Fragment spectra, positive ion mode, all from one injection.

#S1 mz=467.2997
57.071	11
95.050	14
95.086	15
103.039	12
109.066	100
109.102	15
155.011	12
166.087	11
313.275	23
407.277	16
Low-mass fragments fit 109.102 C8H13+, 109.066 C7H9O+, 103.039 C4H7O3+, 95.086 C7H11+, 95.050 C6H7O+. RT = 783 s

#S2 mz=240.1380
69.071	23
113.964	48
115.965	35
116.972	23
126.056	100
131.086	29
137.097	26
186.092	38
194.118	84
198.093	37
Best ion formula, uncertain: C16H18NO+. RT = 787 s

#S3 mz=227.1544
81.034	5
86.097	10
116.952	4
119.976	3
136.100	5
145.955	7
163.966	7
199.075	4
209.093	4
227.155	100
Low-mass fragments fit 86.097 C5H12N+. RT = 781 s

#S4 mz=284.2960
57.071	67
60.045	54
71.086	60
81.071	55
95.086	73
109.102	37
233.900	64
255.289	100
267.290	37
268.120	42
Low-mass fragments fit 81.071 C6H9+. RT = 781 s

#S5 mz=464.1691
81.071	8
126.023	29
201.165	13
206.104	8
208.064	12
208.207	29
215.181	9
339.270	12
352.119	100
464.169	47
Low-mass fragments fit 81.071 C6H9+. Formula candidates: C18H30N3O9S+ (80% of fragment height). RT = 784 s

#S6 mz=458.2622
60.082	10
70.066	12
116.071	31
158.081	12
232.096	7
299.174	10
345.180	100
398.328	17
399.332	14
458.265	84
Low-mass fragments fit 116.071 C5H10NO2+, 70.066 C4H8N+, 60.082 C3H10N+. Formula candidates: C23H37N3NaO5+ (60% of fragment height). RT = 785 s

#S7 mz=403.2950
114.092	69	C6H12NO+
131.118	46	C6H15N2O+
175.076	27	C11H11O2+
176.072	40	C10H10NO2+
244.134	98	C15H18NO2+ loss of C9H21NO
245.190	31
273.186	51	C18H25O2+ loss of C6H14N2O
344.260	45	C22H34NO2+ loss of C2H5NO
361.285	23
403.296	100	precursor
Best ion formula, uncertain: C24H39N2O3+. RT = 785 s

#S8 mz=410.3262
95.086	5	C7H11+
108.045	56	C6H6NO+
109.102	4	C8H13+
126.056	100	C6H8NO2+
350.275	10
351.161	5
369.171	6
410.332	46	precursor
Best ion formula, uncertain: C24H44NO4+. RT = 786 s

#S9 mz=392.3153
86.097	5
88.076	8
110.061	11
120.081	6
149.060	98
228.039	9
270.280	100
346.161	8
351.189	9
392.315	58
Low-mass fragments fit 120.081 C8H10N+, 110.061 C6H8NO+, 88.076 C4H10NO+, 86.097 C5H12N+. RT = 784 s

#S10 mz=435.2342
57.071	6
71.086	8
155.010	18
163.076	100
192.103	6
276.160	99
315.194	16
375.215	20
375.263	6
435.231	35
Mass differences fit C2H4O2 to 375.215. Low-mass fragments fit 71.086 C5H11+, 57.071 C4H9+. RT = 785 s

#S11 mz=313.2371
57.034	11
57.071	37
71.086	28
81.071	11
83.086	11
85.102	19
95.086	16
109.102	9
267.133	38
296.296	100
C18H33O4+; most likely C18H32O4 as [M+H]+. No structure assigned. RT = 784 s

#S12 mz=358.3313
87.045	66	C4H7O2+
109.101	3	C8H13+
199.046	5
237.098	3
255.108	5
272.296	5	C17H38NO+ loss of C4H6O2
298.312	60	C19H40NO+ loss of C2H4O2
299.316	3
302.188	5
358.331	100	precursor
Best ion formula, uncertain: C21H44NO3+. RT = 788 s

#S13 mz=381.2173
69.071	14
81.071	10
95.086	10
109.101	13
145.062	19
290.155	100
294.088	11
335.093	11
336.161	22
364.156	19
Mass differences fit C2H7N to 336.161, C3H9NO2 to 290.155. Formula candidates: C23H29N2O3+ (56% of fragment height). Top candidate: [M+H]+ of C23H28N2O3. Under C23H29N2O3+: fragment formulas: 336.161 C21H22NO3+, 290.155 C20H20NO+, 145.062 C5H9N2O3+, 109.101 C8H13+, 95.086 C7H11+, 81.071 C6H9+, 69.071 C5H9+. RT = 781 s

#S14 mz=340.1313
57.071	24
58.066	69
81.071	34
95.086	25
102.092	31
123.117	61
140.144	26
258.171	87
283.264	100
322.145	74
Low-mass fragments fit 140.144 C9H18N+, 123.117 C9H15+, 102.092 C5H12NO+, 95.086 C7H11+, 81.071 C6H9+. RT = 781 s

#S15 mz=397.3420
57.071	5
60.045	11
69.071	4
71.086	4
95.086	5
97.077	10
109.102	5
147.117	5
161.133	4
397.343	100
Low-mass fragments fit 161.133 C12H17+, 147.117 C11H15+, 109.102 C8H13+, 97.077 C5H9N2+, 95.086 C7H11+, 71.086 C5H11+. RT = 781 s

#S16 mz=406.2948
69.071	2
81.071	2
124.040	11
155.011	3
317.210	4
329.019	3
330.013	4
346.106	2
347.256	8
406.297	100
Best ion formula, uncertain: C24H40NO4+. This ion alone may not settle the call. RT = 781 s

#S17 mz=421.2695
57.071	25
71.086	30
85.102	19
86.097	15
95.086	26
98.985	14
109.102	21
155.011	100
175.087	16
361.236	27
Low-mass fragments fit 109.102 C8H13+, 95.086 C7H11+, 86.097 C5H12N+, 85.102 C6H13+, 71.086 C5H11+. RT = 782 s

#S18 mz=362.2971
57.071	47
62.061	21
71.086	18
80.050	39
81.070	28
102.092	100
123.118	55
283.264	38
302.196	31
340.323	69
Low-mass fragments fit 123.118 C9H15+, 102.092 C5H12NO+, 81.070 C6H9+, 80.050 C5H6N+, 71.086 C5H11+, 62.061 C2H8NO+. RT = 783 s

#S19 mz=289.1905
91.055	37	C7H7+ loss of C10H18N2O2
93.071	36	C7H9+ loss of C10H16N2O2
143.086	25	C11H11+ loss of C6H14N2O2
148.113	28	C10H14N+ loss of C7H11NO2
171.081	29	C12H11O+ loss of C5H14N2O
171.105	87	C12H13N+•
172.089	26	C12H12O+•
176.108	58	C11H14NO+ loss of C6H11NO
262.160	100
289.189	27	precursor
Best ion formula, uncertain: C17H25N2O2+. RT = 781 s

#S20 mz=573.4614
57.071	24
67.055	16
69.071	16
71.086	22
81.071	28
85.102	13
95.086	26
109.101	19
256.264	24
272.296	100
Low-mass fragments fit 109.101 C8H13+, 95.086 C7H11+, 85.102 C6H13+, 71.086 C5H11+, 69.071 C5H9+, 67.055 C5H7+. Formula candidates: C35H61N2O4+ (84% of fragment height). RT = 781 s

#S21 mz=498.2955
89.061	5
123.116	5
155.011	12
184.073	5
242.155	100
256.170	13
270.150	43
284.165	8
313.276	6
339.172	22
Formula candidates: C28H40N3O5+ (62% of fragment height). RT = 787 s

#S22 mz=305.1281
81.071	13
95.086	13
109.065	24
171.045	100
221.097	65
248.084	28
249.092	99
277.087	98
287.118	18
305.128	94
Mass differences fit H2O to 287.118. Low-mass fragments fit 109.065 C7H9O+, 95.086 C7H11+, 81.071 C6H9+. RT = 786 s

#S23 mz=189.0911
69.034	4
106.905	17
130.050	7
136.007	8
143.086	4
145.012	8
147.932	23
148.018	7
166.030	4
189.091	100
Best ion formula, uncertain: C12H13O2+. This spectrum alone may not be enough to confirm it. RT = 781 s

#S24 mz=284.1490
57.071	44	C4H9+
69.071	28	C5H9+
83.086	30	C6H11+
88.076	22	C4H10NO+ loss of C10H12O4
95.086	23	C7H11+ loss of C7H11NO5
137.060	30	C8H9O2+ loss of C6H13NO3
200.107	27	C13H14NO+ loss of CH8O4
233.901	22
254.285	17
256.170	100
Best ion formula, uncertain: C14H22NO5+. RT = 787 s

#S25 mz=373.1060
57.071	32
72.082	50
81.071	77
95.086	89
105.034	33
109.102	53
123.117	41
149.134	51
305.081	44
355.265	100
Best ion formula, uncertain: C23H17O5+. A better scan would help confirm this. RT = 784 s

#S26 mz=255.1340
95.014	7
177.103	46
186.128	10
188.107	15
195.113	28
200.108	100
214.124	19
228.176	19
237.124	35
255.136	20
C12H19N2O4+; most likely C12H18N2O4 as [M+H]+. No structure assigned. RT = 786 s

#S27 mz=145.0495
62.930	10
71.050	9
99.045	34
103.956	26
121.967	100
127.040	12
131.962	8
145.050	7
The ion is C6H9O4+. Much of the strong signal is not assigned to this ion. RT = 782 s

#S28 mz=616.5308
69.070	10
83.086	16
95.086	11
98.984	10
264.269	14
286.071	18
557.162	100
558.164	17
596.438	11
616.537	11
Low-mass fragments fit 95.086 C7H11+, 83.086 C6H11+, 69.070 C5H9+. RT = 784 s

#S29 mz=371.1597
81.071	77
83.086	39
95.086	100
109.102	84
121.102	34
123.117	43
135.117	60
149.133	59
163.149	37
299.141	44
Formula candidates: C20H23N2O5+ (88% of fragment height). Top candidate: [M+H]+ of C20H22N2O5. Under C20H23N2O5+: peaks explained: 299.141 C17H19N2O3+, 163.149 C12H19+, 149.133 C11H17+, 135.117 C10H15+, 123.117 C9H15+, 121.102 C9H13+, 109.102 C8H13+, 95.086 C7H11+, 83.086 C6H11+, 81.071 C6H9+. RT = 788 s

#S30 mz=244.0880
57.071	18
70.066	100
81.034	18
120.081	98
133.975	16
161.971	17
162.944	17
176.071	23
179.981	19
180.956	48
Unknown. RT = 788 s

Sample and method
Source given for the study: cereal vinegar sediment (food)
MS platform: Q Exactive HF-X
Preparation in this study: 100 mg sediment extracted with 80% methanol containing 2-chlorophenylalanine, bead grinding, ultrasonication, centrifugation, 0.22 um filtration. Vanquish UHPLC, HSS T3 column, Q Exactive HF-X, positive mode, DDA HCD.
This injection: material: cereal vinegar sediment; method: positive mode, HSS T3, Q Exactive HF-X; extract: 80% methanol
Study: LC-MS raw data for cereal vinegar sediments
